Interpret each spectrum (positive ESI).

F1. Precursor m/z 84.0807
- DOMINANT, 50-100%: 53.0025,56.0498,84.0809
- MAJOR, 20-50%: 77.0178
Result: C5H10N+; most likely C5H9N as [M+H]+. No structure assigned. The spectrum may be mixed. Elutes at 6.8 min. Energy setting: 53.

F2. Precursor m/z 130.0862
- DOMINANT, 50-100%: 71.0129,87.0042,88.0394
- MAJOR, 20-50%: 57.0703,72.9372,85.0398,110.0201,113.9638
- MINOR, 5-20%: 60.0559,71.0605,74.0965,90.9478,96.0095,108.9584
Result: Ion formula C6H12NO2+; adduct and structure open. A better scan would help confirm this. The spectrum may be mixed. Elutes at 6.8 min. Energy setting: 53.

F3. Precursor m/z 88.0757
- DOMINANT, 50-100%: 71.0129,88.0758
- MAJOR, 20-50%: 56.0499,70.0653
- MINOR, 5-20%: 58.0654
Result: C4H10NO+; most likely C4H9NO as [M+H]+. No structure assigned. The spectrum may be mixed. Elutes at 6.9 min. Energy setting: 53.

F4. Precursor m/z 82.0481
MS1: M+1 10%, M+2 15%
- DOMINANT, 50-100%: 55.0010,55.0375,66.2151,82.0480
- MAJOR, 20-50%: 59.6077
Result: Ion formula C4H5N2+; adduct and structure open. What was isolated is the M+1 isotope of that ion. Elutes at 6.9 min. Energy setting: 53.

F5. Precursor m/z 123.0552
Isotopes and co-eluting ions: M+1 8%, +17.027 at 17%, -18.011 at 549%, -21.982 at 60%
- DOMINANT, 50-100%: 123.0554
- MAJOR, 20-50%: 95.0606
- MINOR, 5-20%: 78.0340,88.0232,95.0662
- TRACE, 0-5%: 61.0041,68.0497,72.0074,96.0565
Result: C6H7N2O+; most likely C6H6N2O as [M+H]+. No structure assigned. Elutes at 7.0 min. Energy setting: 53.
Fragment ions: 123.0554 C6H7N2O+ precursor | 95.0606 C5H7N2+ (loss of CO) | 78.0340 C5H4N+ (loss of CH3NO) | 68.0497 C4H6N+ (loss of C2HNO)

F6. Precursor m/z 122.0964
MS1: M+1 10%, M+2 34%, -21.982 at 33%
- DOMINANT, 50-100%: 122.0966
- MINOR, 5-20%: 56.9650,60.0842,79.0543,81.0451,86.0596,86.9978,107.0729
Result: C8H12N+; most likely C8H11N as [M+H]+. No structure assigned. Elutes at 7.0 min. Energy setting: 53.

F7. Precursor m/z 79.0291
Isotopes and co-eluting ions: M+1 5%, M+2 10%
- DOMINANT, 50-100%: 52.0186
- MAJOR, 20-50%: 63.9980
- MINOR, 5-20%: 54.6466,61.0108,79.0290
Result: C4H3N2+; most likely C4H2N2 as [M+H]+. No structure assigned. Elutes at 7.0 min. Energy setting: 53.
Possible structures for C4H2N2 [M+H]+ (probability): fumaronitrile, N#CC=CC#N: 0.23 | not listed: 0.77
Fragment ions: 79.0290 C4H3N2+ precursor | 52.0186 C3H2N+ (loss of HCN)

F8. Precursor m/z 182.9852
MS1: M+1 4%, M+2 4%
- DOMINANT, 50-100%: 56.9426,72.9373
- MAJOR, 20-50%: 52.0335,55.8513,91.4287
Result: Reads as inorganic or metal-containing ion. A better scan would help confirm this. Elutes at 7.0 min. Energy setting: 53.

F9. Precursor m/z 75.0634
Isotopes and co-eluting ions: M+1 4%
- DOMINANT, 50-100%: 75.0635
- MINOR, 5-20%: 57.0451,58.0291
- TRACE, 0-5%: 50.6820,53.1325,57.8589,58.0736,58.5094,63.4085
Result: Ion formula C3H8NO+; adduct and structure open. What was isolated is the M+1 isotope of that ion. Elutes at 7.1 min. Energy setting: 53.

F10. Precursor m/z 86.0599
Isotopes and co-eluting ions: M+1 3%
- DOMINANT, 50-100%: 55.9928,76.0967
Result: Ion formula C4H8NO+; adduct and structure open. A better scan would help confirm this. Much of the strong signal is not assigned to this ion. Elutes at 7.1 min. Energy setting: 53.

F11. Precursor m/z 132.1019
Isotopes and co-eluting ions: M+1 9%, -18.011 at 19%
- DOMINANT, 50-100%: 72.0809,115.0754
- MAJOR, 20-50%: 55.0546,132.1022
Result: C6H14NO2+; most likely C6H13NO2 as [M+H]+. No structure assigned. Elutes at 7.1 min. Energy setting: 53.
Possible structures for C6H13NO2 [M+H]+ (probability): 2-aminobutyl acetate, CCC(N)COC(C)=O: 0.05 | beta-Homovaline, CC(C)C(N)CC(=O)O: 0.05 | 5-amino-1-methoxypentan-2-one, COCC(=O)CCCN: 0.04 | not listed: 0.86
Fragment ions: 132.1022 C6H14NO2+ precursor | 115.0754 C6H11O2+ (loss of NH3) | 72.0809 C4H10N+ (loss of C2H4O2) | 55.0546 C4H7+ (loss of C2H7NO2)

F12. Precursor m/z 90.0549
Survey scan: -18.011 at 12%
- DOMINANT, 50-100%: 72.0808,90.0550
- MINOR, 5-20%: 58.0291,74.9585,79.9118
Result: Ion formula C3H8NO2+; adduct and structure open. A better scan would help confirm this. Elutes at 7.1 min. Energy setting: 53.

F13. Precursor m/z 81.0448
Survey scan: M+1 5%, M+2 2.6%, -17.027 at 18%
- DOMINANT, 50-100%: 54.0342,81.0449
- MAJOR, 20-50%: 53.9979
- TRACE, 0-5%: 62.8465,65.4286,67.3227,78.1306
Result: C4H5N2+; most likely C4H4N2 as [M+H]+. No structure assigned. Elutes at 7.2 min. Energy setting: 53.
Possible structures for C4H4N2 [M+H]+ (probability): Pyrimidine, c1cncnc1: 0.29 | Pyridazine, c1ccnnc1: 0.07 | Pyrazine, c1cnccn1: 0.07 | not listed: 0.57
Fragment ions: 81.0449 C4H5N2+ precursor | 54.0342 C3H4N+ (loss of HCN)

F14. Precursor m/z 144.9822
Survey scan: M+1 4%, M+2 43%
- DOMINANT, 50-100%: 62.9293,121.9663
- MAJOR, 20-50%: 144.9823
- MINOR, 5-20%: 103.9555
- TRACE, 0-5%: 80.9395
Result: Reads as inorganic or metal-containing ion. Elutes at 7.2 min. Energy setting: 53.

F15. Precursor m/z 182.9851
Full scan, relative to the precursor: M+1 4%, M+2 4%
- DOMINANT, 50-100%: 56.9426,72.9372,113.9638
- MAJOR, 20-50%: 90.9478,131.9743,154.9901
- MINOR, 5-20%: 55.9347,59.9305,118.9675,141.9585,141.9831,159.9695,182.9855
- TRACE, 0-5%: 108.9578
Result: Reads as inorganic or metal-containing ion. Elutes at 7.2 min. Energy setting: 53.

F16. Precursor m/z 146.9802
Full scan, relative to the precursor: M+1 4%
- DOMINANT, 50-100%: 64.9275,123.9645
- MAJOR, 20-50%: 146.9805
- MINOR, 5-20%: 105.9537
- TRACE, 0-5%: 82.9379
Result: Reads as inorganic or metal-containing ion. Elutes at 7.2 min. Energy setting: 53.

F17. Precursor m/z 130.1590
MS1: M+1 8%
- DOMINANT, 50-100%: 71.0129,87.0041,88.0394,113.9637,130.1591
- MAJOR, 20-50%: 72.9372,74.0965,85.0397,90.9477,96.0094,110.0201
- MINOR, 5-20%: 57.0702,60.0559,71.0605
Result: Ion formula C8H20N+; adduct and structure open. Much of the strong signal is not assigned to this ion. Elutes at 7.2 min. Energy setting: 53.

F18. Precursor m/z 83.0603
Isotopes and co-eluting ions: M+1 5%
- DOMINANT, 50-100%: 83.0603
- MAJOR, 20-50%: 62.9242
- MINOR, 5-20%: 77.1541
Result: Best ion formula, uncertain: C4H7N2+. A better scan would help confirm this. Elutes at 7.2 min. Energy setting: 53.

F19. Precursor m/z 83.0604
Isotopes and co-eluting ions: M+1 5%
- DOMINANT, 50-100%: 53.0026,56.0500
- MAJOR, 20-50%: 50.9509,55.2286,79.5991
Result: C4H7N2+; most likely C4H6N2 as [M+H]+. No structure assigned. Much of the strong signal is not assigned to this ion. Elutes at 7.2 min. Energy setting: 53.

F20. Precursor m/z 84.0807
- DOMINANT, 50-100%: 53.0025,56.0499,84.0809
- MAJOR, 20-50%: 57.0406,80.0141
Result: C5H10N+; most likely C5H9N as [M+H]+. No structure assigned. The spectrum may be mixed. Elutes at 7.2 min. Energy setting: 53.

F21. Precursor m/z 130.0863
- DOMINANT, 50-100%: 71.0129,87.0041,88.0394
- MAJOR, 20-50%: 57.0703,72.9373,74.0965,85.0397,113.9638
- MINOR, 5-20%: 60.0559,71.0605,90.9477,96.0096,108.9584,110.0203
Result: Ion formula C6H12NO2+; adduct and structure open. A better scan would help confirm this. The spectrum may be mixed. Elutes at 7.2 min. Energy setting: 53.

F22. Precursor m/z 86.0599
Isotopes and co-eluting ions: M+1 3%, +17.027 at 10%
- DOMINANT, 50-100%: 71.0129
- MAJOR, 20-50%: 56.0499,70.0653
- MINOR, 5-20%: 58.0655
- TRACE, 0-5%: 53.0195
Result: Best ion formula, uncertain: C4H8NO+. Much of the strong signal is not assigned to this ion. Elutes at 7.2 min. Energy setting: 53.

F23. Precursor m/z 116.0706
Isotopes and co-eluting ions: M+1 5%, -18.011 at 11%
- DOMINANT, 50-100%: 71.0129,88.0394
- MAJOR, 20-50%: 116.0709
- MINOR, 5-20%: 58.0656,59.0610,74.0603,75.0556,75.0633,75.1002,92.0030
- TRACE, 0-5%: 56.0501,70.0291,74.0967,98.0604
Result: C5H10NO2+; most likely C5H9NO2 as [M+H]+. No structure assigned. Elutes at 7.2 min. Energy setting: 53.
Possible structures for C5H9NO2 [M+H]+ (probability): 3-ethoxyprop-2-enamide, CCOC=CC(N)=O: 0.10 | not listed: 0.90
Fragment ions: 116.0709 C5H10NO2+ precursor | 98.0604 C5H8NO+ (loss of H2O) | 88.0394 C3H6NO2+ (loss of C2H4) | 74.0603 C3H8NO+ (loss of C2H2O) | 71.0129 C3H3O2+ (loss of C2H7N) | 70.0291 C3H4NO+ (loss of C2H6O) | 58.0656 C3H8N+ (loss of C2H2O2)

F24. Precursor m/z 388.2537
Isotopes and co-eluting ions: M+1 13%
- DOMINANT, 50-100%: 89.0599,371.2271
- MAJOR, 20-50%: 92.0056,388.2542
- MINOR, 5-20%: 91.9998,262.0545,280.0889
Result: [M+NH4]+ of C16H34O9; probably Octaethylene glycol, OCCOCCOCCOCCOCCOCCOCCOCCO or a near isomer. Elutes at 7.2 min. Energy setting: 53.
Possible structures for C16H34O9 [M+NH4]+ (probability): Octaethylene glycol, OCCOCCOCCOCCOCCOCCOCCOCCO: 0.37 | not listed: 0.63
Fragment ions: 388.2542 C16H38NO9+ precursor | 371.2271 C16H35O9+ (loss of NH3) | 89.0599 C4H9O2+

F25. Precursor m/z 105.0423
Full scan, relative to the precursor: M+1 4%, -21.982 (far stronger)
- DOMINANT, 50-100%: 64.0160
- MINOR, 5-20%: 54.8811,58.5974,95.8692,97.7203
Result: Best ion formula, uncertain: C4H6N2Na+. Another ion of the same compound would help confirm this. Elutes at 7.3 min. Energy setting: 53.
Fragment ions: 64.0160 C2H3NNa+ (loss of C2H3N)

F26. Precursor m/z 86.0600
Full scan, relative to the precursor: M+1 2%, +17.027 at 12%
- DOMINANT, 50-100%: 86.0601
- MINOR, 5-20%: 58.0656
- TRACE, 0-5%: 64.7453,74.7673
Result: Ion formula C4H8NO+; adduct and structure open. Another ion of the same compound would help confirm this. Elutes at 7.3 min. Energy setting: 53.
Fragment ions: 86.0601 C4H8NO+ precursor | 58.0656 C3H8N+ (loss of CO)

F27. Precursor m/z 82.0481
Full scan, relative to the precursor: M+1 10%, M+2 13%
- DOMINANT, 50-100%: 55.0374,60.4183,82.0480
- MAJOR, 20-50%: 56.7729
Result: Ion formula C4H5N2+; adduct and structure open. What was isolated is the M+1 isotope of that ion. Elutes at 7.3 min. Energy setting: 53.

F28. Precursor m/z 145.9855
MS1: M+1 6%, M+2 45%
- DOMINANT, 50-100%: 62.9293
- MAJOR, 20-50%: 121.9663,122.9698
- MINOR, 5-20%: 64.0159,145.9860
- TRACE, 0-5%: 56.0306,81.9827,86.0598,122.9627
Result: Reads as inorganic or metal-containing ion. Elutes at 7.3 min. Energy setting: 53.

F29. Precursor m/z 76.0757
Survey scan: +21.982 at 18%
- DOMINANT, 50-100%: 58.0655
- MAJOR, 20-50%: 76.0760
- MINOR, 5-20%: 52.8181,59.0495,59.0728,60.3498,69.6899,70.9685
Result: Tentatively Trimethylamine N-oxide, C[N+](C)(C)[O-] or a related isomer (C3H9NO, [M+H]+). Likely class: Organonitrogen compounds. Elutes at 7.3 min. Energy setting: 53.
Possible structures for C3H9NO [M+H]+ (probability): Trimethylamine N-oxide, C[N+](C)(C)[O-]: 0.32 | 1-Amino-2-propanol, CC(O)CN: 0.10 | not listed: 0.58
Fragment ions: 76.0760 C3H10NO+ precursor | 59.0495 C3H7O+ (loss of NH3) | 58.0655 C3H8N+ (loss of H2O)

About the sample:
MS platform: Thermo Q Exactive Orbitrap
Run type: blank
Dataset: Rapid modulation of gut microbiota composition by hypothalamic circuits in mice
